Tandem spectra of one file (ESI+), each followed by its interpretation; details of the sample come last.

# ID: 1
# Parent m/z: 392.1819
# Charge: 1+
* 249.1236,20 "C13H17N2O3+"
* 231.1122,14 "C13H15N2O2+"
* 186.0909,6 "C12H12NO+"
* 167.0342,3
* 150.0268,12
* 149.0233,100 "C8H5O3+"
* 120.0806,28 "C8H10N+"
* 116.0705,83 "C5H10NO2+"
* 110.0714,4 "C5H8N3+"
* 102.0548,4 "C4H8NO2+"
* 86.0965,25 "C5H12N+"
* 84.0445,18 "C4H6NO+"
* 71.0859,13 "C5H11+"
* 70.0654,50 "C4H8N+"
* 69.0702,4 "C5H9+"
* 57.0703,10 "C4H9+"
$$$$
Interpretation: [M+H]+ of C19H25N3O6; probably Glu-Phe-Pro, NC(CCC(=O)O)C(=O)NC(Cc1ccccc1)C(=O)N1CCCC1C(=O)O or a near isomer. Confidence 0.71. RT = 2.3 min.
Chance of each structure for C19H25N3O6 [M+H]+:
  0.71 Glu-Phe-Pro, NC(CCC(=O)O)C(=O)NC(Cc1ccccc1)C(=O)N1CCCC1C(=O)O
  0.29 not listed

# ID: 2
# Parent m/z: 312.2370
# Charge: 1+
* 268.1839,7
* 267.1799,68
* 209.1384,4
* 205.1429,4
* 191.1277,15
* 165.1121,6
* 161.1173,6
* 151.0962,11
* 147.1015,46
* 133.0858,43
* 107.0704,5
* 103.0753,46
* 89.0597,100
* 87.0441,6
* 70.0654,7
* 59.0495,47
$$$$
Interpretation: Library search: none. No formula scored well. Mass differences fit C2H7N to 267.1799. By mass alone: 165.1121 C7H17O4+, 107.0704 C4H11O3+, 103.0753 C5H11O2+, 89.0597 C4H9O2+, 87.0441 C4H7O2+, 70.0654 C4H8N+, 59.0495 C3H7O+. Often a marker: 89.0597 (polyethylene glycol unit); isomers are possible. RT = 2.4 min

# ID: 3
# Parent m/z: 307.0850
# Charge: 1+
* 307.0850,100 "C13H15N4O3S+ precursor"
* 242.1123,1
* 241.1077,13 "C13H13N4O+ loss of H2O2S"
* 204.0436,36 "C6H10N3O3S+"
* 186.0334,2 "C6H8N3O2S+ (piece *S(=O)(=O)Nc1nc(C)cc(C)n1)"
* 184.0060,23 "C7H6NO3S+ (piece *S(=O)(=O)c1ccc(NC=O)cc1)"
* 148.0504,8 "C7H6N3O+"
* 138.0551,3 "C7H8NO2+"
* 136.0393,10 "C7H6NO2+"
* 124.0868,31 "C6H10N3+ (piece *Nc1nc(C)cc(C)n1)"
* 123.0790,11 "C6H9N3+•"
* 122.0714,2 "C6H8N3+ (piece *Nc1nc(C)cc(C)n1)"
* 120.0443,7 "C7H6NO+ (piece *c1ccc(NC=O)cc1)"
* 108.0442,2 "C6H6NO+"
* 93.0336,4 "C6H5O+"
* 65.0388,3 "C5H5+"
$$$$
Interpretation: [M+H]+ of C13H14N4O3S, probably Cc1cc(C)nc(NS(=O)(=O)c2ccc(NC=O)cc2)n1. Likely class: Benzene and substituted derivatives. Confidence 0.73. RT = 2.4 min.
Chance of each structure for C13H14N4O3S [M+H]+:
  0.73 Cc1cc(C)nc(NS(=O)(=O)c2ccc(NC=O)cc2)n1
  0.27 not listed

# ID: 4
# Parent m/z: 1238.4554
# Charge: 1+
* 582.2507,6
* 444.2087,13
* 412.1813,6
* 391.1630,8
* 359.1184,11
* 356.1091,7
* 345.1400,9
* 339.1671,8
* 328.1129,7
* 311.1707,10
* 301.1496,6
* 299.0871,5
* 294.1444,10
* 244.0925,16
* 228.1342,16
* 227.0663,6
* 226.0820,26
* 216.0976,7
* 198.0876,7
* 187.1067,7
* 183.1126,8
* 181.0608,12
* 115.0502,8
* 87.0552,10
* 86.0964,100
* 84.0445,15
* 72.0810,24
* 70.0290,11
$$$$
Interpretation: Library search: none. No formula scored well. By mass alone: 115.0502 C4H7N2O2+, 87.0552 C3H7N2O+, 86.0964 C5H12N+, 84.0445 C4H6NO+, 72.0810 C4H10N+, 70.0290 C3H4NO+. Often a marker: 86.0964 (leucine or isoleucine immonium), 84.0445 (glutamate or glutamine fragment); isomers are possible. RT = 2.4 min

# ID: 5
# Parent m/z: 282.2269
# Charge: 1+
* 237.1694,53 "C11H25O5+ loss of C2H7N"
* 161.1173,16
* 141.8827,5
* 117.0908,15 "C6H13O2+"
* 103.0754,49 "C5H11O2+"
* 103.0386,27 "C4H7O3+"
* 89.0597,4 "C4H9O2+"
* 86.0966,6
* 70.0655,6
* 59.0495,100 "C3H7O+"
$$$$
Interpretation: Ion formula probably C13H32NO5+. Likely class: Organooxygen compounds. Confidence 0.70. RT = 2.4 min

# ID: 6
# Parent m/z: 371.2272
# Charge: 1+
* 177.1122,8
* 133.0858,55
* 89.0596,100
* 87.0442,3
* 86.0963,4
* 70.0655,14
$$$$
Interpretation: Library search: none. No formula scored well. By mass alone: 133.0858 C6H13O3+, 89.0596 C4H9O2+, 70.0655 C4H8N+. Often a marker: 133.0858 (polyethylene glycol unit), 89.0596 (polyethylene glycol unit); isomers are possible. RT = 2.4 min

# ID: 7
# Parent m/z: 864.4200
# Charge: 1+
* 792.7645,3
* 724.0758,4
* 675.8682,3
* 533.2809,4
* 476.2501,20
* 448.2559,20
* 389.1761,14
* 372.1512,12
* 363.1650,28
* 335.1709,33
* 267.1175,3
* 266.1129,80 "C12H16N3O4+"
* 258.1089,15
* 257.1240,14 "C10H17N4O4+"
* 243.0838,4
* 241.0829,5 "C11H9N6O+"
* 223.0706,4 "C10H11N2O4+"
* 183.1490,6 "C10H19N2O+"
* 183.0762,6 "C8H11N2O3+"
* 147.0761,19 "C5H11N2O3+"
* 130.0496,6 "C5H8NO3+"
* 115.1061,3
* 115.0498,4
* 101.0707,12 "C4H9N2O+"
* 86.0964,3
* 84.0445,12 "C4H6NO+"
* 70.0653,100 "C4H8N+"
$$$$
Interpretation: Ion formula probably C37H58N11O13+. Confidence 0.60. RT = 2.5 min

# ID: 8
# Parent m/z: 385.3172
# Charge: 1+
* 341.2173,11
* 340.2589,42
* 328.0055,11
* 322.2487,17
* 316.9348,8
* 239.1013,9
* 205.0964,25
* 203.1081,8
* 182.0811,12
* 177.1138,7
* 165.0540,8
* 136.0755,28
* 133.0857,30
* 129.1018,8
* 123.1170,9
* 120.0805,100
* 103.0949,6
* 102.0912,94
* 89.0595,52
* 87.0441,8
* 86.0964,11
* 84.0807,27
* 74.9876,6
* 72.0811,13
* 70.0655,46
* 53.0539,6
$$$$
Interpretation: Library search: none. No formula scored well. Mass differences fit C2H7N to 340.2589. By mass alone: 136.0755 C8H10NO+, 133.0857 C6H13O3+, 129.1018 C6H13N2O+, 123.1170 C9H15+, 120.0805 C8H10N+, 102.0912 C5H12NO+, 89.0595 C4H9O2+, 87.0441 C4H7O2+, 86.0964 C5H12N+, 84.0807 C5H10N+, 72.0811 C4H10N+, 70.0655 C4H8N+. Often a marker: 136.0755 (tyrosine immonium), 133.0857 (polyethylene glycol unit), 120.0805 (phenylalanine immonium); isomers are possible. RT = 2.5 min

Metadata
Organism or sample type: Homo sapiens
MS platform: Q Exactive
Preparation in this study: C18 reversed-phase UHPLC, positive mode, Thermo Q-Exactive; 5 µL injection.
Sample metadata: time: waking; method: C18 reversed-phase, positive mode, Q Exactive
Study: SEED - - part 1 Jan 2018
MassIVE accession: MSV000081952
